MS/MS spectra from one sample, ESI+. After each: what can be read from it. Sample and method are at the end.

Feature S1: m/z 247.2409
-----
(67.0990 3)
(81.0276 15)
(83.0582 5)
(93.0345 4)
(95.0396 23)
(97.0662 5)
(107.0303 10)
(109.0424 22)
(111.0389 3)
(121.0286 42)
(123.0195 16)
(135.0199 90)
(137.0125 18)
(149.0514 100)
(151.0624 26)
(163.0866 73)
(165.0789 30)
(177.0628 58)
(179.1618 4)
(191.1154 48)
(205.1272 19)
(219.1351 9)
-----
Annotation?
The ion is C18H31+. A better scan would help confirm this. Much of the strong signal is not assigned to this ion. RT 24.3 min.

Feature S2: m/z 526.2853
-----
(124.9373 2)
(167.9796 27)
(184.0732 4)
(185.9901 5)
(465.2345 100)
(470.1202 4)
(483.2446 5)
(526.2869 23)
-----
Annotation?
Candidate ion formulas, none certain: C27H41N3NaO6+ (84% of fragment height). RT 24.3 min.

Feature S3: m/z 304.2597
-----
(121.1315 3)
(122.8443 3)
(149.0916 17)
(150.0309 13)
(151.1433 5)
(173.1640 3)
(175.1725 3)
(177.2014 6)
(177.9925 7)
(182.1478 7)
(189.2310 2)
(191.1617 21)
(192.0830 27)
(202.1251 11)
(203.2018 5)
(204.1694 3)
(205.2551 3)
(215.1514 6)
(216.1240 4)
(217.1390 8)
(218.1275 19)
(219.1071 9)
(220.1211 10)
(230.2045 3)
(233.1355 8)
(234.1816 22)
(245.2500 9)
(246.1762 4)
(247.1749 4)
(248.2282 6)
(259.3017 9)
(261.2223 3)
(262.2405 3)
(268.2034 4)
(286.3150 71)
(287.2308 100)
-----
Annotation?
The ion is C18H35NNaO+. Another ion of the same compound would help confirm this. Much of the strong signal is not assigned to this ion. RT 24.1 min.

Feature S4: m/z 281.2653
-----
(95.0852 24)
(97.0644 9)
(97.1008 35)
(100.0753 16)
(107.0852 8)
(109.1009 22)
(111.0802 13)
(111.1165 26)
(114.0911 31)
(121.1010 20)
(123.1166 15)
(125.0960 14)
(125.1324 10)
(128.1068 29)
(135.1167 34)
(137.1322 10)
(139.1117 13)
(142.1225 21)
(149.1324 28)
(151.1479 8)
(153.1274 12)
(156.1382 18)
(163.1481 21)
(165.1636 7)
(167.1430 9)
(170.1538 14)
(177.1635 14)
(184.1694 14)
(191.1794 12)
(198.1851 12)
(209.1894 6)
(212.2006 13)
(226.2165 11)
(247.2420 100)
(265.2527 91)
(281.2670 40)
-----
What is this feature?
Unassigned. RT 23.9 min.

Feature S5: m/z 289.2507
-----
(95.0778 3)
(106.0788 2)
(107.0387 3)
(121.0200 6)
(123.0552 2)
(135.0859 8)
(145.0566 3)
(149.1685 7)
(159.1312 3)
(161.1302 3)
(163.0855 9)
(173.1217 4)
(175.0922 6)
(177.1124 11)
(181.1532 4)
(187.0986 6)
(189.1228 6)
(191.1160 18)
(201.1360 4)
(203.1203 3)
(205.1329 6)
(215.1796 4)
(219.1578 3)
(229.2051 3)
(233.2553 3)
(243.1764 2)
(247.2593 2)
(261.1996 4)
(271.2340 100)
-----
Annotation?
The ion is C20H33O+. A better scan would help confirm this. Much of the strong signal is not assigned to this ion. RT 24.0 min.

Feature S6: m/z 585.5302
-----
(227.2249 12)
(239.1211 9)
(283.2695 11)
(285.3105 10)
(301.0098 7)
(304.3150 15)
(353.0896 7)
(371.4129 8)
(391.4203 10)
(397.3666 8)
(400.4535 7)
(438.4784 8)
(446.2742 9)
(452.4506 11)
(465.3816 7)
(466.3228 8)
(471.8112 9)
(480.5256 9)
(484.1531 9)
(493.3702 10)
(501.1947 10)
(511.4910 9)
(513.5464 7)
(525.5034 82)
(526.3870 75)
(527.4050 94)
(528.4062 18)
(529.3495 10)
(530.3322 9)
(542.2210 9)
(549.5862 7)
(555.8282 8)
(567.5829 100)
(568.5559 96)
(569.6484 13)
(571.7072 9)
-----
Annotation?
Best ion formula, uncertain: C36H70N2NaO2+. Another ion of the same compound would help confirm this. Much of the strong signal is not assigned to this ion. RT 24.4 min.

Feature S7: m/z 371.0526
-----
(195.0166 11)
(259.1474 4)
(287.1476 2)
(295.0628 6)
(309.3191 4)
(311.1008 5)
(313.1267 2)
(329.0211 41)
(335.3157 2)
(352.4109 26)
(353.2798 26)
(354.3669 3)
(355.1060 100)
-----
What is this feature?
Likely metal adduct ion. A better scan would help confirm this. RT 24.3 min.

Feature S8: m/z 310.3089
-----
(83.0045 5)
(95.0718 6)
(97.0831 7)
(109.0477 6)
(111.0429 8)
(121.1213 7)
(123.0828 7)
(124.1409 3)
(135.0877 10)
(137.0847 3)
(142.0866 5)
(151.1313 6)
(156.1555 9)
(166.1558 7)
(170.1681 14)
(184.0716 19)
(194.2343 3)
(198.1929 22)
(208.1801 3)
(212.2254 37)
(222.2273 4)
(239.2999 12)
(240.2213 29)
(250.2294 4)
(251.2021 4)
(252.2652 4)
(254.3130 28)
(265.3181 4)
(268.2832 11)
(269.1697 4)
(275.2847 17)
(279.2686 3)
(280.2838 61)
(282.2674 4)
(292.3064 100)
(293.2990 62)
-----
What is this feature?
Best ion formula, uncertain: C20H40NO+. Much of the strong signal is not assigned to this ion. RT 24.2 min.

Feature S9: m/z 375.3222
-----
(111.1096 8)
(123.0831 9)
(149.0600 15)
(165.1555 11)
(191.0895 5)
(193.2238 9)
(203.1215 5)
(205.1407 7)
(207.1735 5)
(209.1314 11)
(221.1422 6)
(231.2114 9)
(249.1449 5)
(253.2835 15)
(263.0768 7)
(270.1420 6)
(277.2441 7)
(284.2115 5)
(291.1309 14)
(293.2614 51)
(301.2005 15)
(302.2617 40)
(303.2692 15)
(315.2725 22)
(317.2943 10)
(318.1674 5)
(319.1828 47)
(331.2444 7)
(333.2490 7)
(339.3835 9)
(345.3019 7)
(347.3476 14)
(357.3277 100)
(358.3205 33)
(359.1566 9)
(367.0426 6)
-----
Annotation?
Best ion formula, uncertain: C23H44NaO2+. Another ion of the same compound would help confirm this. RT 24.1 min.

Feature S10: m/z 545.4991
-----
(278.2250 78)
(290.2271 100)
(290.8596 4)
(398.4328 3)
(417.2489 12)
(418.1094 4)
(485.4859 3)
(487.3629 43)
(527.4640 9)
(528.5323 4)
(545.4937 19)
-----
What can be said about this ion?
Best ion formula, uncertain: C33H66N2NaO2+. Another ion of the same compound would help confirm this. Much of the strong signal is not assigned to this ion. RT 23.9 min.

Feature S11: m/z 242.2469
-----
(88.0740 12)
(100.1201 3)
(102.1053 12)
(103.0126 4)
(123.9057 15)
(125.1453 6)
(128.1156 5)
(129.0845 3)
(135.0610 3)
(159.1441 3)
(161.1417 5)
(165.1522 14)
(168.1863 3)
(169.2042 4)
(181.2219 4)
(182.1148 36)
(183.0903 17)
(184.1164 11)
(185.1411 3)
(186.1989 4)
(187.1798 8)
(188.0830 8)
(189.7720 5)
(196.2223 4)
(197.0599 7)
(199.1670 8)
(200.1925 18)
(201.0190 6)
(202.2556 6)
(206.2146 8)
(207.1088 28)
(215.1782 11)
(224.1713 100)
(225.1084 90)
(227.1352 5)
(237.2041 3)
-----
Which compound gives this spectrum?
Best ion formula, uncertain: C15H32NO+. A better scan would help confirm this. Much of the strong signal is not assigned to this ion. RT 24.2 min.

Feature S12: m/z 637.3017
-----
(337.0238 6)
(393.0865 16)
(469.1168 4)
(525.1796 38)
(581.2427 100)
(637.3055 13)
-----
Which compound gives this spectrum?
Mass differences fit C4H8 to 581.2427. Candidate ion formulas, none certain: C27H50NaO15+ (100% of fragment height); C29H49O15+ (96% of fragment height). The first would be C27H50O15 as [M+Na]+. Under C27H50NaO15+: main product ions: 581.2427 C23H42NaO15+, 525.1796 C19H34NaO15+, 469.1168 C15H26NaO15+, 393.0865 C11H21O15+, 337.0238 C7H13O15+. RT 23.8 min.

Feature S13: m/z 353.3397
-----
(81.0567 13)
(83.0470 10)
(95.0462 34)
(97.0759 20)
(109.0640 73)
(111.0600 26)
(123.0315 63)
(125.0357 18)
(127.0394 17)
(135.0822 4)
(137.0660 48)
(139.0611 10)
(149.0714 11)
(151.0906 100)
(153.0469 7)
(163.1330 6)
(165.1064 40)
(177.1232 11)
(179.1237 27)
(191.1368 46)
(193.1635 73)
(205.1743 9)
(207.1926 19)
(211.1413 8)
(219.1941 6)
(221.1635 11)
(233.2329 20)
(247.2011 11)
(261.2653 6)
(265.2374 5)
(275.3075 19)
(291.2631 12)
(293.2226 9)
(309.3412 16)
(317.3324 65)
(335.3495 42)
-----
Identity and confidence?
The ion is C23H45O2+. A better scan would help confirm this. Much of the strong signal is not assigned to this ion. RT 23.8 min.

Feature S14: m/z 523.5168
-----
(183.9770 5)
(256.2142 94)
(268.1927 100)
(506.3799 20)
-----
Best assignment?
Best ion formula, uncertain: C33H67N2O2+. A better scan would help confirm this. RT 23.8 min.

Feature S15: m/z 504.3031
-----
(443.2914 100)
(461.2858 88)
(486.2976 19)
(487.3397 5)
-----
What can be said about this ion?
The ion is C23H48NNaO7P+. A better scan would help confirm this. RT 24.2 min.

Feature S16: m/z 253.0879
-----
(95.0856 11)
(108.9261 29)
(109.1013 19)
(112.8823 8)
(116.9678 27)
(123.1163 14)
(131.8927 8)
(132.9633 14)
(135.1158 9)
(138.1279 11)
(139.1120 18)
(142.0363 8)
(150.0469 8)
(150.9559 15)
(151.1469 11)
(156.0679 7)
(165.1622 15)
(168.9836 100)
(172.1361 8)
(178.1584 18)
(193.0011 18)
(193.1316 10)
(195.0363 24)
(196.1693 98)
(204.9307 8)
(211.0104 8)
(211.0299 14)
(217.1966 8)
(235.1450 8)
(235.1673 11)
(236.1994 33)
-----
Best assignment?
Low-mass fragments fit 139.1120 C9H15O+, 123.1163 C9H15+, 109.1013 C8H13+, 95.0856 C7H11+. RT 24.3 min.

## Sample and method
Sample origin: Homo sapiens
Acquired on: LTQ Orbitrap Velos
Method: lipidomics, positive mode
Treatment: mock infection
Material: Calu-3 2B4 cells
Time: 18 hours
Data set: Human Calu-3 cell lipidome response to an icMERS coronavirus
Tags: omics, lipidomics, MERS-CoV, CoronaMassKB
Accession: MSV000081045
